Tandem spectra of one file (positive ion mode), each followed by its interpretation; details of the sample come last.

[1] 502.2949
{"mzs": [502.296, 340.284, 187.148, 177.164, 173.133, 161.133, 159.117, 147.117, 145.101, 133.101, 121.101, 119.085, 109.101, 107.086, 95.086, 85.029, 81.070, 62.060], "intensities": [1.000, 0.101, 0.073, 0.071, 0.090, 0.075, 0.094, 0.066, 0.092, 0.070, 0.086, 0.091, 0.075, 0.087, 0.093, 0.136, 0.071, 0.144], "ann": ["C27H45NNaO4S+ precursor", "", "C14H19+", "C13H21+", "C13H17+", "C12H17+", "C12H15+", "C11H15+", "C11H13+", "C10H13+", "C9H13+", "C9H11+", "C8H13+", "C8H11+", "C7H11+", "C4H5O2+", "C6H9+", "C2H8NO+"]}
ID: Ion C27H45NNaO4S+, likely [M+Na]+ of C27H45NO4S; structure open. Another ion of the same compound would help confirm this. (p = 0.86). RT 4.2 min.

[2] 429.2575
{"mzs": [429.261, 353.232, 209.190, 191.179, 149.133, 144.102, 135.117, 133.065, 121.101, 109.101, 107.086, 95.086, 93.070, 85.029, 81.070, 69.070, 67.055, 60.081], "intensities": [1.000, 0.076, 0.066, 0.144, 0.053, 0.048, 0.162, 0.068, 0.190, 0.141, 0.090, 0.135, 0.059, 0.252, 0.112, 0.050, 0.067, 0.113], "ann": ["C24H38NaO5+ precursor", "C20H33O5+ (loss of C4H5Na)", "C14H25O+", "C14H23+", "C11H17+", "", "C10H15+", "C9H9O+", "C9H13+", "C8H13+", "C8H11+", "C7H11+", "C7H9+", "C4H5O2+", "C6H9+", "C5H9+", "C5H7+", ""]}
ID: Ion C24H38NaO5+, likely [M+Na]+ of C24H38O5; structure open. (p = 0.90). RT 4.2 min.
Possible structures for C24H38O5 [M+Na]+ (probability): 3-Dehydrocholic acid, CC(CCC(=O)O)C1CCC2C3C(O)CC4CC(=O)CCC4(C)C3CC(O)C12C, p=14% | Alfaprostol, COC(=O)CCCC=CCC1C(O)CC(O)C1C#CC(O)CCC1CCCCC1, p=11% | 3alpha,6beta,7beta-Trihydroxy-5beta-chol-22-en-24-oic Acid, CC(C=CC(=O)O)C1CCC2C3C(O)C(O)C4CC(O)CCC4(C)C3CCC12C, p=5% | not listed, p=70%

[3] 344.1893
{"mzs": [344.189, 280.172, 258.152, 240.196, 240.150, 239.146, 223.189, 223.169, 222.185, 155.143, 139.021, 122.027, 95.086, 88.039, 85.101, 81.070, 71.086, 57.070], "intensities": [0.729, 0.155, 0.137, 0.280, 0.173, 1.000, 0.141, 0.328, 0.984, 0.455, 0.149, 0.126, 0.309, 0.237, 0.135, 0.263, 0.224, 0.143], "ann": ["C17H30NO4S+ precursor", "C16H26NOS+ (loss of CH2O2 + H2O)", "C13H24NO2S+ (loss of C4H6O2)", "C14H26NO2+ (loss of C3H4O2S)", "", "C14H23OS+ (loss of C3H7NO3)", "", "C14H23O2+ (loss of C3H7NO2S)", "C14H24NO+ (loss of C3H6O3S)", "C10H19O+ (loss of C7H11NO3S)", "C7H7OS+", "C3H8NO2S+", "C7H11+", "C3H6NO2+", "C6H13+", "C6H9+", "C5H11+", "C4H9+"]}
ID: Ion C17H30NO4S+, likely [M+H]+ of C17H29NO4S; structure open. (p = 0.78). RT 4.2 min.

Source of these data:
Organism or sample type: Mus musculus
Instrument: Q Exactive
Preparation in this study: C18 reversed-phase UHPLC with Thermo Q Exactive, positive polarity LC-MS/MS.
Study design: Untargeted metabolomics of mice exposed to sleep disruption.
Strain: C57BL/6N
Method: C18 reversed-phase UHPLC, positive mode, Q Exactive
Treatment: sleep disruption (group not specified)
Study: ONR MouseStudy
